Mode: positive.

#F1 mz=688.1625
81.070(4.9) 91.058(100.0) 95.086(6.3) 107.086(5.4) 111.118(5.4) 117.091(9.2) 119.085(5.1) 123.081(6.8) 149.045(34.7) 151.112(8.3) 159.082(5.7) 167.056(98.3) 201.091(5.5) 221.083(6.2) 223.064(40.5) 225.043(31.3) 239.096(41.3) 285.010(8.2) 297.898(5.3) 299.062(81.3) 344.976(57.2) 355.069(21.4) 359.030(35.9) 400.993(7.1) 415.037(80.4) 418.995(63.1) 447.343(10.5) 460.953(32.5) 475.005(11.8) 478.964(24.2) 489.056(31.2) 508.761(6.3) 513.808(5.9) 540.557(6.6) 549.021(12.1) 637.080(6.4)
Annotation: Reads as siloxane background ion. Confidence 0.95. Eluted at 697 s.

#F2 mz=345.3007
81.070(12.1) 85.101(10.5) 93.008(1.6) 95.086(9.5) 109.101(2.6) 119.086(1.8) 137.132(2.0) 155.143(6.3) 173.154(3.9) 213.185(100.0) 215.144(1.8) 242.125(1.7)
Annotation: C20H41O4+; most likely C20H40O4 as [M+H]+. No structure assigned. Class: Fatty Acyls. Confidence 0.75. Eluted at 699 s.
Assigned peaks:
  81.070 = C6H9+
  85.101 = C6H13+
  95.086 = C7H11+
  155.143 = C10H19O+ loss of C10H22O3
  213.185 = C13H25O2+ loss of C7H16O2

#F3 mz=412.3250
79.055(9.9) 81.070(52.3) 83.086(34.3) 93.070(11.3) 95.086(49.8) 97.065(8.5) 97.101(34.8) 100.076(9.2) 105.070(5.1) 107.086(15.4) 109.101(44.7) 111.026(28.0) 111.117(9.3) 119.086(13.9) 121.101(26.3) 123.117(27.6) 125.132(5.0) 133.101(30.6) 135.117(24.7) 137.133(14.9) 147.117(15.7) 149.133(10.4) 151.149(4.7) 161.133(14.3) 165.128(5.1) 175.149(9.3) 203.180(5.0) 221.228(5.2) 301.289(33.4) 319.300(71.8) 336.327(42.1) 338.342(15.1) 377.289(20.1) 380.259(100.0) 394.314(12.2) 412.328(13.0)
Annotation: Mass differences fit H2O to 394.314, H2O + NH3 to 377.289. Low-mass fragments fit 165.128 C11H17O+, 161.133 C12H17+, 149.133 C11H17+, 147.117 C11H15+, 137.133 C10H17+, 135.117 C10H15+, 133.101 C10H13+, 125.132 C9H17+, 123.117 C9H15+, 121.101 C9H13+, 119.086 C9H11+, 111.117 C8H15+, 109.101 C8H13+, 107.086 C8H11+, 105.070 C8H9+, 100.076 C5H10NO+, 97.101 C7H13+, 97.065 C6H9O+, 95.086 C7H11+, 93.070 C7H9+, 83.086 C6H11+, 81.070 C6H9+, 79.055 C6H7+. Eluted at 701 s.

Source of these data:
Source given for the study: environmental samples
Mass spectrometer: Q-Exactive
Preparation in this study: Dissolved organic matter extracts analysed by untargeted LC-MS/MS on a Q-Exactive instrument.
Method: Q-Exactive LC-MS/MS
Material: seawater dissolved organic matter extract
Title: DOM Scripps Pier - 02162016
